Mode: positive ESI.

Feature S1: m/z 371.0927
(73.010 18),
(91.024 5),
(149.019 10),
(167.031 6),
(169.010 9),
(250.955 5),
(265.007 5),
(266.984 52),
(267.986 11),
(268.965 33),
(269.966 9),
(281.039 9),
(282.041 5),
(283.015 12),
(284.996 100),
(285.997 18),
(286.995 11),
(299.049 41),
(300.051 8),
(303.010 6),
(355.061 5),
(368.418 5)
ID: Probably not a sample metabolite as such: iron adduct ion, FeC14H23N2O6+. A better scan would help confirm this. RT = 7.9 min

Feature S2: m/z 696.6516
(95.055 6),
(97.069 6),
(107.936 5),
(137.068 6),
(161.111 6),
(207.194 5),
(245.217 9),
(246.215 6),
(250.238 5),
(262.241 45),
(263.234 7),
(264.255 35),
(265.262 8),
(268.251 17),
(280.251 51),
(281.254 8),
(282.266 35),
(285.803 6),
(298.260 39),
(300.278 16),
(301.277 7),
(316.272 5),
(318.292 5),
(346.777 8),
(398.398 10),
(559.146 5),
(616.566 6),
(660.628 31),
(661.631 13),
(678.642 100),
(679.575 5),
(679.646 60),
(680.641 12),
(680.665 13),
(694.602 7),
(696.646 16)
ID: C43H86NO5+; most likely C43H85NO5 as [M+H]+. No structure assigned. Much of the strong signal is not assigned to this ion. RT = 8.1 min

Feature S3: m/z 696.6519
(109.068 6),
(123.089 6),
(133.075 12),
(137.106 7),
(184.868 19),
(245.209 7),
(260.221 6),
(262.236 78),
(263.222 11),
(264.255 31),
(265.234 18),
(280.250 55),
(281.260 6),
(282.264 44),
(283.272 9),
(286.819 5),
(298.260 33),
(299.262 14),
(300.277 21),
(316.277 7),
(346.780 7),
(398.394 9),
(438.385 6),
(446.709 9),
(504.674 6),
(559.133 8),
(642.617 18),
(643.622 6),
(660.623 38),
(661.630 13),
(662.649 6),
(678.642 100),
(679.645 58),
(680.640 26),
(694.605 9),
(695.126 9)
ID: Ion formula probably C43H86NO5+. RT = 8.2 min.
Peak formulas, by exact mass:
- 678.642 C43H84NO4+ loss of H2O
- 660.623 C43H82NO3+ loss of 2 H2O
- 642.617 C43H80NO2+ loss of 3 H2O
- 263.222 C14H31O4+
- 262.236 C14H32NO3+
- 260.221 C14H30NO3+
- 245.209 C14H29O3+

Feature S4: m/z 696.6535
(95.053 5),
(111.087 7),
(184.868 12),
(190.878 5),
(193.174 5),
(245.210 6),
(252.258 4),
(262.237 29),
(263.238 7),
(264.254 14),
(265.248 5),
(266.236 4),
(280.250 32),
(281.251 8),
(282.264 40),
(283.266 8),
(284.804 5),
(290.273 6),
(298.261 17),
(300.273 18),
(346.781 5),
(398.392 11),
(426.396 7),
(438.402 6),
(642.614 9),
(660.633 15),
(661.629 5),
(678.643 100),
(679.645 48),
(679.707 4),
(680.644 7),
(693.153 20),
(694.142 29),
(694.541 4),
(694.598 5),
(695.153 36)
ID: C43H86NO5+; most likely C43H85NO5 as [M+H]+. No structure assigned. Much of the strong signal is not assigned to this ion. RT = 8.2 min

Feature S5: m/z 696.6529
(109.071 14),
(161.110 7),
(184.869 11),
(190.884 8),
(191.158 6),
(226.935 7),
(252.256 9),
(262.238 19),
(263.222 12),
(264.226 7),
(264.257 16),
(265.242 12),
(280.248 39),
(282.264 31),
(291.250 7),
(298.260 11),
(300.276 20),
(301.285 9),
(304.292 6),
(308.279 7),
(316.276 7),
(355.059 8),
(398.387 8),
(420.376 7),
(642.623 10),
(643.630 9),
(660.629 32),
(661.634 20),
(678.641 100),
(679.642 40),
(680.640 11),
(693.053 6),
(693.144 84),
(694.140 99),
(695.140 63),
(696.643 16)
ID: Ion formula probably C43H86NO5+. Much of the strong signal is not assigned to this ion. RT = 8.3 min

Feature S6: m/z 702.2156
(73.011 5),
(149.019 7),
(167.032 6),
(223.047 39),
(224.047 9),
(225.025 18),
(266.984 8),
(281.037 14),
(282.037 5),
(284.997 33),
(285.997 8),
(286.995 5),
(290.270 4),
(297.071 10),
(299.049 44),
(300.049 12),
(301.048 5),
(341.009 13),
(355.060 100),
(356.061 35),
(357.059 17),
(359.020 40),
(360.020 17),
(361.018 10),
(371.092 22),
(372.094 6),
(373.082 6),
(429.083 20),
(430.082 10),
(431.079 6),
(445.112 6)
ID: Candidate ion formulas, none certain: C26H40NO21+ 0.11. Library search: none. RT = 8.4 min

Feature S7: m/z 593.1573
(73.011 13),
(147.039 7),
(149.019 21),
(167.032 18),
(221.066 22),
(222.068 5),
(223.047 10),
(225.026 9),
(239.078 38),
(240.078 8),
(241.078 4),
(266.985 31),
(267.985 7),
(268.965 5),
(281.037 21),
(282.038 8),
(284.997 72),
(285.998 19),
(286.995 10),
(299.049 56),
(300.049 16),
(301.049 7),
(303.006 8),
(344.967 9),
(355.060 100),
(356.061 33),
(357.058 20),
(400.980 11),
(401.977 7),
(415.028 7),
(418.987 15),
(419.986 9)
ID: Candidate ion formulas, none certain: C31H26N2NaO9+ 0.09. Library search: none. RT = 8.7 min

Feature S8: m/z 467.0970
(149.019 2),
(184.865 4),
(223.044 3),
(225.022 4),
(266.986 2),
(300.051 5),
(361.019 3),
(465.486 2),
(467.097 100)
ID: Likely inorganic or metal-containing ion. A better scan would help confirm this. RT = 8.9 min

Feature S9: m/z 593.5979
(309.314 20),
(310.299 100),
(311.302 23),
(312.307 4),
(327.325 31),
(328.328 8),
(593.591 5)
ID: Candidate ion formulas, none certain: C38H77N2O2+ 0.31. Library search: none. RT = 9.3 min

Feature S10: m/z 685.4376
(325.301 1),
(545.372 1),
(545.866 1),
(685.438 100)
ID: [M+Na]+ of C42H63O4P, probably Tris(2,4-di-tert-butylphenyl)phosphate, CC(C)(C)c1ccc(OP(=O)(Oc2ccc(C(C)(C)C)cc2C(C)(C)C)Oc2ccc(C(C)(C)C)cc2C(C)(C)C)c(C(C)(C)C)c1. Class: Organic phosphoric acids and derivatives. Another ion of the same compound would help confirm this. RT = 10.1 min

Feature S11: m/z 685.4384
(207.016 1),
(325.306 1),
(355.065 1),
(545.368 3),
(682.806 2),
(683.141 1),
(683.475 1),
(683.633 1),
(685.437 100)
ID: The ion is C42H63NaO4P+. Another ion of the same compound would help confirm this. RT = 10.2 min

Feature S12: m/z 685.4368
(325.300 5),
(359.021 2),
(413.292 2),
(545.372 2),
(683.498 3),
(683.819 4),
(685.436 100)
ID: Ion formula probably C42H63NaO4P+. Another ion of the same compound would help confirm this. RT = 10.2 min

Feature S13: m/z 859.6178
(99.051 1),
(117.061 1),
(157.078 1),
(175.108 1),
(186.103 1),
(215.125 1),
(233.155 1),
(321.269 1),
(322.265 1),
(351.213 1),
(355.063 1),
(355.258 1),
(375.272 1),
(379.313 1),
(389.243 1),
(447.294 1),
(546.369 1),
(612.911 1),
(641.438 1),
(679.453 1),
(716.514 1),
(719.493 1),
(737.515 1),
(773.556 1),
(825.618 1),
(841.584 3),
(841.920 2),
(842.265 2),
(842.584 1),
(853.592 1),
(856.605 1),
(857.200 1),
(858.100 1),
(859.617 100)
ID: Losses from the precursor: NH3 to 842.584, H2S to 825.618. No confident formula. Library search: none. RT = 10.3 min

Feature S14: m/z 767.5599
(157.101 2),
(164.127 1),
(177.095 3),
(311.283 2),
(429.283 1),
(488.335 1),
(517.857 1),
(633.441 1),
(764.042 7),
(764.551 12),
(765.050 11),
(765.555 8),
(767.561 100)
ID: Low-mass fragments fit 164.127 C7H18NO3+, 157.101 C12H13+. No confident formula. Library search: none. RT = 10.8 min

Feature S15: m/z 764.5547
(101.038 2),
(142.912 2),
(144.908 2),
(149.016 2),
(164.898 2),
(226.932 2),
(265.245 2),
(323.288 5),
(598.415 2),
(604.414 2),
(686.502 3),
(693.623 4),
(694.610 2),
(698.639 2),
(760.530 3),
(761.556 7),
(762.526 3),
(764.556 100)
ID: Losses from the precursor: C6H6 to 686.502. Low-mass fragments fit 101.038 C8H5+. No confident formula. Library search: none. RT = 11.6 min

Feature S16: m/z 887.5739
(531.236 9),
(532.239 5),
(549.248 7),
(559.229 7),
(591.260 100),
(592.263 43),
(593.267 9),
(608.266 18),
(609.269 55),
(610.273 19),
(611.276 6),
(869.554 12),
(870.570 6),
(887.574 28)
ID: Ion formula probably C55H75N4O6+. This spectrum alone may not be enough to confirm it. RT = 11.9 min.
Possible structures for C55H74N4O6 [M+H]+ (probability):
- Bacteriochlorophyll B, CC=C1c2cc3[nH]c4c(c3C)C(=O)C(C(=O)OC)c4c3nc(cc4[nH]c(cc(n2)C1C)c(C(C)=O)c4C)C(C)C3CCC(=O)OCC=C(C)CCCC(C)CCCC(C)CCCC(C)C 0.12
- C=Cc1c2[nH]c(c1C)C=C1NC(=C3c4[nH]c(c(C)c4C(=O)C3C(=O)OC)C=c3[nH]c(c(C=O)c3CC)=C2)C(CCC(=O)OCC=C(C)CCCC(C)CCCC(C)CCCC(C)C)C1C 0.04
- not listed 0.84
Peak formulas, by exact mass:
- 887.574 C55H75N4O6+ precursor
- 869.554 C55H73N4O5+ loss of H2O
- 609.269 C35H37N4O6+
- 591.260 C35H35N4O5+
- 559.229 C34H31N4O4+
- 549.248 C33H33N4O4+
- 532.239 C30H34N3O6+
- 531.236 C33H31N4O3+

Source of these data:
Species: Rivulariaceae (cyanobacteria)
Instrument: maXis
Sample: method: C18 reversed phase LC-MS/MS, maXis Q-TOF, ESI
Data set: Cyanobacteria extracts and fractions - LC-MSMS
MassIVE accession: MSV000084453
